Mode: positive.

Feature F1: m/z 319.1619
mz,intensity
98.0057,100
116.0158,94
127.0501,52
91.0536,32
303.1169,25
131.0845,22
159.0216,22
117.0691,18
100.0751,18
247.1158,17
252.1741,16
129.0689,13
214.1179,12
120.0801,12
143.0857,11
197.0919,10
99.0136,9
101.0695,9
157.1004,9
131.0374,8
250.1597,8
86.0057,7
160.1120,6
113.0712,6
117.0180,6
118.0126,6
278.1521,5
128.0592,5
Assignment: Small ions: 160.1120 C11H14N+, 127.0501 C5H7N2O2+, 120.0801 C8H10N+, 117.0691 C9H9+, 113.0712 C5H9N2O+, 100.0751 C5H10NO+, 91.0536 C7H7+. Often a marker: 91.0536 (benzyl or tropylium); isomers are possible. Eluted at 4.4 min.

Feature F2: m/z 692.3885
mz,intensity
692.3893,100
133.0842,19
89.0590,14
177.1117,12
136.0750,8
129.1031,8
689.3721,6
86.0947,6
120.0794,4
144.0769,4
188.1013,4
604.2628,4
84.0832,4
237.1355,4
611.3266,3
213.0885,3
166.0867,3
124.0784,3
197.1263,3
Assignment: Small ions: 136.0750 C8H10NO+, 89.0590 C4H9O2+. Often a marker: 136.0750 (tyrosine immonium), 89.0590 (polyethylene glycol unit); isomers are possible. Eluted at 4.2 min.

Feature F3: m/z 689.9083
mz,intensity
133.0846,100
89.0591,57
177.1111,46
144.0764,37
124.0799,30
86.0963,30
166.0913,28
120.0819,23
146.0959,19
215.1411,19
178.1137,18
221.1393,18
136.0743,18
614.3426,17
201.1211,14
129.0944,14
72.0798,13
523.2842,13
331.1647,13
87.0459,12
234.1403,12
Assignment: Small ions: 146.0959 C10H12N+, 144.0764 C5H10N3O2+, 89.0591 C4H9O2+, 86.0963 C5H12N+. Often a marker: 89.0591 (polyethylene glycol unit), 86.0963 (leucine or isoleucine immonium); isomers are possible. Eluted at 4.2 min.

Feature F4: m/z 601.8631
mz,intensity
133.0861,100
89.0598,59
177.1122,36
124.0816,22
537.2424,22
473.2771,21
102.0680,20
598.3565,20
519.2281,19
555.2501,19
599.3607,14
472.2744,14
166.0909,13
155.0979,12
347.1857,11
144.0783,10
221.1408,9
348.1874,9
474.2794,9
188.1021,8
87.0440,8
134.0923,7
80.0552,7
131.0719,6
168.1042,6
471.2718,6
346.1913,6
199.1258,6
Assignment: Small ions: 133.0861 C6H13O3+, 89.0598 C4H9O2+, 87.0440 C4H7O2+. Often a marker: 133.0861 (polyethylene glycol unit), 89.0598 (polyethylene glycol unit); isomers are possible. Eluted at 4.1 min.

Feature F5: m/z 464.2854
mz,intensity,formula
121.0641,100,C8H9O+
165.0908,45,C10H13O2+
133.0827,14,
89.0592,12,C4H9O2+
122.0688,10,
209.1170,9,C12H17O3+
93.0685,9,
177.1096,9,
103.0527,6,
226.0175,6,
91.0528,5,
166.0946,5,
303.1781,4,
395.2602,4,
129.1024,4,
147.0821,4,
104.0554,4,
156.0102,4,
Assignment: Tentatively OCCOCCOCCOCCOCCOCCOCCOCCOc1ccccc1 (C22H38O9, [M+NH4]+). Class: Phenol ethers. This scan alone may not settle the call. Eluted at 4.3 min.
Structure candidates for C22H38O9 [M+NH4]+, most likely first: OCCOCCOCCOCCOCCOCCOCCOCCOc1ccccc1 (0.60); other (0.40)

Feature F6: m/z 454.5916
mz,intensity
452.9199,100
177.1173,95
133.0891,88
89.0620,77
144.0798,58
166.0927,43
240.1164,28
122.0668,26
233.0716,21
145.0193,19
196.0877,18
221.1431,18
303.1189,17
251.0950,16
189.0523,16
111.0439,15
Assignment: Small ions: 144.0798 C10H10N+, 111.0439 C6H7O2+. Eluted at 4.2 min.

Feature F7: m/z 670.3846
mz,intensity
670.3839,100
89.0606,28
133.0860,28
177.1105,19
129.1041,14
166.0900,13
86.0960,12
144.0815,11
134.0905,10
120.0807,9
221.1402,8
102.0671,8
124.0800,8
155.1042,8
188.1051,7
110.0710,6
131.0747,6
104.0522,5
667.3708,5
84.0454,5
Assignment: Small ions: 133.0860 C6H13O3+, 120.0807 C8H10N+, 110.0710 C5H8N3+, 86.0960 C5H12N+. Often a marker: 133.0860 (polyethylene glycol unit), 120.0807 (phenylalanine immonium), 110.0710 (histidine immonium); isomers are possible. Eluted at 4.2 min.

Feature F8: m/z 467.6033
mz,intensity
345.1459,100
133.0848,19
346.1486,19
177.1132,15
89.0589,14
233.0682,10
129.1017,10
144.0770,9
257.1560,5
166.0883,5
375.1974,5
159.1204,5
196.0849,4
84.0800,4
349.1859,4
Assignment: Small ions: 129.1017 C6H13N2O+, 89.0589 C4H9O2+. Eluted at 4.2 min.

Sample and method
Organism or sample type: Homo sapiens
Mass spectrometer: maXis
Preparation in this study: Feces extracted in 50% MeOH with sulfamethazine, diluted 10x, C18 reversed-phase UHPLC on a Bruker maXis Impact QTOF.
Sample metadata: extract: 50% methanol; method: C18 RP-UHPLC, Bruker maXis Impact; treatment: no buffer; clinical group: HIV infection with opioid and methamphetamine addiction; material: feces
Project: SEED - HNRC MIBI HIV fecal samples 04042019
